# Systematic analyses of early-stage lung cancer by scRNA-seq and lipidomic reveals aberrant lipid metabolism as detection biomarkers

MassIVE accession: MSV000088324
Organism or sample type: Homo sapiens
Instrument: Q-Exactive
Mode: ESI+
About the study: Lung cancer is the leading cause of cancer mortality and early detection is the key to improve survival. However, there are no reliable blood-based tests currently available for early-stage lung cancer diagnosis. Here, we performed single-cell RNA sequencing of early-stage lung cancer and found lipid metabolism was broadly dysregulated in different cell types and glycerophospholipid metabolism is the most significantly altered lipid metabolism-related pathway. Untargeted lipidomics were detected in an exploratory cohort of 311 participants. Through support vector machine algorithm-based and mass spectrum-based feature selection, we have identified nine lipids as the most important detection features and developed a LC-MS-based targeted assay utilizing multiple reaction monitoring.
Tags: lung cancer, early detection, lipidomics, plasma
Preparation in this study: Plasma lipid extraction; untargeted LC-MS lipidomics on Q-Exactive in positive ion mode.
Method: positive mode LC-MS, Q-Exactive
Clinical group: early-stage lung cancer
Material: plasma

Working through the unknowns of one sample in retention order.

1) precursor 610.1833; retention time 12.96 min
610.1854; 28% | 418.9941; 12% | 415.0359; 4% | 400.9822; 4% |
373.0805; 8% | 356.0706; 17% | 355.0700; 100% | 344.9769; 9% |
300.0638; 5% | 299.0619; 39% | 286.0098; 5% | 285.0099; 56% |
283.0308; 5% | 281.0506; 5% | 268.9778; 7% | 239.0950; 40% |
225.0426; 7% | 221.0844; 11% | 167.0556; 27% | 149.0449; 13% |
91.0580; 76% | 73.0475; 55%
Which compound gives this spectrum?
Reads as siloxane background ion. Confidence 0.95.

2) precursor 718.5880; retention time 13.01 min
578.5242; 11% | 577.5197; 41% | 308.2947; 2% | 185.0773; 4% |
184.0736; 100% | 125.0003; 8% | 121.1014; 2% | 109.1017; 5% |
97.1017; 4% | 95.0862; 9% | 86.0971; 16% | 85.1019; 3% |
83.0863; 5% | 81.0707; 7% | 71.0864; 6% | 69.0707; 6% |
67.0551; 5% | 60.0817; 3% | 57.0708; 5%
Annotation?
By mass alone: 95.0862 C7H11+, 86.0971 C5H12N+, 81.0707 C6H9+, 71.0864 C5H11+, 69.0707 C5H9+. No formula scored well. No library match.

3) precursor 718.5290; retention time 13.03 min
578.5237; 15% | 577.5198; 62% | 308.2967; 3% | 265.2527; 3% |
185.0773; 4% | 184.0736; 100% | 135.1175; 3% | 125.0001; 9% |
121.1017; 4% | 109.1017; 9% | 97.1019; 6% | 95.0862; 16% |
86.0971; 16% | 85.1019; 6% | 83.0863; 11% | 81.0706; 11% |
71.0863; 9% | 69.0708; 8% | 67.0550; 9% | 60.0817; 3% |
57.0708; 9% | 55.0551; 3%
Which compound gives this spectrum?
By mass alone: 109.1017 C8H13+, 95.0862 C7H11+, 86.0971 C5H12N+, 83.0863 C6H11+, 81.0706 C6H9+. No formula scored well. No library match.

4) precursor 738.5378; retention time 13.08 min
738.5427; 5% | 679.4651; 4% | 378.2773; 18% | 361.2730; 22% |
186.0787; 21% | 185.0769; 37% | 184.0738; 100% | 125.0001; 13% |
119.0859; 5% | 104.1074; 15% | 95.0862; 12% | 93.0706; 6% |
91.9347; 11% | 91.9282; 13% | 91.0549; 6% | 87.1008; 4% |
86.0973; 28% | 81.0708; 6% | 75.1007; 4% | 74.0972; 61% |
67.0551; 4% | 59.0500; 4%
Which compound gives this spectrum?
Tentative composition C42H77NO7P+. Likely class: Glycerophospholipids. This scan alone may not settle the call. Confidence 0.83.

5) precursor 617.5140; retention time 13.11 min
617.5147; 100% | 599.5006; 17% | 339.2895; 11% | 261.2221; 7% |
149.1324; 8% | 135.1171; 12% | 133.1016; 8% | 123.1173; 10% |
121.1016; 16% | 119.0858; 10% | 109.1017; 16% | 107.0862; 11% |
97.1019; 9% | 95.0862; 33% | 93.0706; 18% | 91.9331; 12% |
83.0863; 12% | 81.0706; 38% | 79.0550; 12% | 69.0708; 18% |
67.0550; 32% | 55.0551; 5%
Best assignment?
Assigned ions: 95.0862 C7H11+, 81.0706 C6H9+, 69.0708 C5H9+, 67.0550 C5H7+. Tentative composition C39H69O5+. Confidence 0.70.

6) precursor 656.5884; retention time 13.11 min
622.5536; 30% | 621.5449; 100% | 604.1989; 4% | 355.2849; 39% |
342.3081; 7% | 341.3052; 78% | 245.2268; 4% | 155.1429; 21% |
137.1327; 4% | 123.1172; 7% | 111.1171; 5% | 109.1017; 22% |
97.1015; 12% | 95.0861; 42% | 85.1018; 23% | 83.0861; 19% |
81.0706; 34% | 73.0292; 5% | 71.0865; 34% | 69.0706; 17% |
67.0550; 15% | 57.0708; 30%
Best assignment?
Main product ions: 621.5449 C39H73O5+, 341.3052 C21H41O3+. Tentative composition C39H78NO6+.

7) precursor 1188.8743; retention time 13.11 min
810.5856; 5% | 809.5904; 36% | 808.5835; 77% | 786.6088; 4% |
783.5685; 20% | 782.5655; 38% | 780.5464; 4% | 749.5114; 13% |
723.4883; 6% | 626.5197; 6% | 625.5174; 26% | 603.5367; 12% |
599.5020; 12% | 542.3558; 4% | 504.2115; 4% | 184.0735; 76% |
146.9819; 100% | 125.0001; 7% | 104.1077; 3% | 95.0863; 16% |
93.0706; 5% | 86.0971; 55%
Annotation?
By mass alone: 95.0863 C7H11+, 86.0971 C5H12N+. No formula scored well. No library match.

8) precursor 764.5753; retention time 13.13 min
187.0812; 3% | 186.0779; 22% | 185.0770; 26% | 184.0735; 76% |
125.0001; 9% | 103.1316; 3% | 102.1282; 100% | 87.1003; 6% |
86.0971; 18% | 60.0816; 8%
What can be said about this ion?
By mass alone: 102.1282 C6H16N+, 86.0971 C5H12N+, 60.0816 C3H10N+. No formula scored well. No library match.

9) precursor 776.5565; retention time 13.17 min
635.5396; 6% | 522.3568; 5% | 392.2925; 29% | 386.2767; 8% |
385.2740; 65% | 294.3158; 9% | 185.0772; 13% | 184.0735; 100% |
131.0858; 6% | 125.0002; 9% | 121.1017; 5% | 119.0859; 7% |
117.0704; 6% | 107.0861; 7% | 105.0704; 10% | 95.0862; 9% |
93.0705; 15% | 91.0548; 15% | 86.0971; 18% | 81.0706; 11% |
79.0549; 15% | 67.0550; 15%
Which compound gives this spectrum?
Peaks explained: 392.2925 C20H43NO4P+, 184.0735 C5H15NO4P+. Tentative composition C45H79NO7P+. Likely class: Glycerophospholipids. Confidence 0.85.

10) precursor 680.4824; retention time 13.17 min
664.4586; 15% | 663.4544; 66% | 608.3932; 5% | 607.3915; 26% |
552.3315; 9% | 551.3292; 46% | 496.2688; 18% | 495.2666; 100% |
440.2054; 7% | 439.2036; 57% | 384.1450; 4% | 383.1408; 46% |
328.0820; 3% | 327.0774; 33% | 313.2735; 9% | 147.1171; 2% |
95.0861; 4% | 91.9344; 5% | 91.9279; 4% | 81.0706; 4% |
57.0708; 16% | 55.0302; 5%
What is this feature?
Peaks explained: 663.4544 C42H64O4P+, 551.3292 C34H48O4P+, 495.2666 C30H40O4P+, 439.2036 C26H32O4P+. [M+NH4]+ of C42H63O4P, probably Tris(2,4-di-tert-butylphenyl)phosphate, CC(C)(C)c1ccc(OP(=O)(Oc2ccc(C(C)(C)C)cc2C(C)(C)C)Oc2ccc(C(C)(C)C)cc2C(C)(C)C)c(C(C)(C)C)c1. Likely class: Organic phosphoric acids and derivatives. Confidence 0.85.
Possible structures for C42H63O4P [M+NH4]+ (probability): 85% Tris(2,4-di-tert-butylphenyl)phosphate, CC(C)(C)c1ccc(OP(=O)(Oc2ccc(C(C)(C)C)cc2C(C)(C)C)Oc2ccc(C(C)(C)C)cc2C(C)(C)C)c(C(C)(C)C)c1; 15% not listed

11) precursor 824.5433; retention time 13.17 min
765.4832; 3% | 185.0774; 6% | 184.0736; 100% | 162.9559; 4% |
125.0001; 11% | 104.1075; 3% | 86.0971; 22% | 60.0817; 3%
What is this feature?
Assigned ions: 184.0736 C5H15NO4P+, 125.0001 C2H6O4P+, 86.0971 C5H12N+. Tentative composition C45H79NO10P+.

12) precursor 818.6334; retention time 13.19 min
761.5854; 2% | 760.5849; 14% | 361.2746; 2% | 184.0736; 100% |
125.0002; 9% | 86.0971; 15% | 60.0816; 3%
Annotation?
Tentative composition C47H90NNaO6P+. This ion alone may not settle the call. Confidence 0.54.

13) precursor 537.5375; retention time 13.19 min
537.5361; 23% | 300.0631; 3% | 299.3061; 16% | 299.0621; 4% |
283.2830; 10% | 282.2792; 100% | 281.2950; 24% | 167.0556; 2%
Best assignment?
Assigned ions: 299.3061 C18H39N2O+, 282.2792 C18H36NO+, 281.2950 C18H37N2+. [M+H]+ of C34H68N2O2; probably N-[2-(hexadecanoylamino)ethyl]hexadecanamide, CCCCCCCCCCCCCCCC(=O)NCCNC(=O)CCCCCCCCCCCCCCC or a near isomer. Likely class: Fatty Acyls. Confidence 0.73.
Possible structures for C34H68N2O2 [M+H]+ (probability): 73% N-[2-(hexadecanoylamino)ethyl]hexadecanamide, CCCCCCCCCCCCCCCC(=O)NCCNC(=O)CCCCCCCCCCCCCCC; 4% 2-hexyl-N-[2-(2-hexyldecanoylamino)ethyl]decanamide, CCCCCCCCC(CCCCCC)C(=O)NCCNC(=O)C(CCCCCC)CCCCCCCC; 23% not listed

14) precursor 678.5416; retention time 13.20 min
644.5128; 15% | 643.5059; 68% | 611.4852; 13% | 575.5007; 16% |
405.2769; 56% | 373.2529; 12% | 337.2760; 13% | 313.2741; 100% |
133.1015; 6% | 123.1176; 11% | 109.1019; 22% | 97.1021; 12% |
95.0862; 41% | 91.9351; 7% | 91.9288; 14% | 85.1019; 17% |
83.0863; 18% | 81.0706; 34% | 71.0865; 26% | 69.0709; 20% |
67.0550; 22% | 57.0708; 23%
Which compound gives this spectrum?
Mass differences fit H2O + NH3 to 643.5059. By mass alone: 95.0862 C7H11+, 81.0706 C6H9+, 71.0865 C5H11+, 67.0550 C5H7+, 57.0708 C4H9+. No formula scored well. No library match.

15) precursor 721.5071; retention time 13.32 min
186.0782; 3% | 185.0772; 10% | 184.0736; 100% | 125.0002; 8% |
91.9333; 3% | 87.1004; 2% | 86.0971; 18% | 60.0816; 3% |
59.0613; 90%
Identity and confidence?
Tentative composition C44H70N2O4P+. This ion alone may not settle the call. Confidence 0.84.
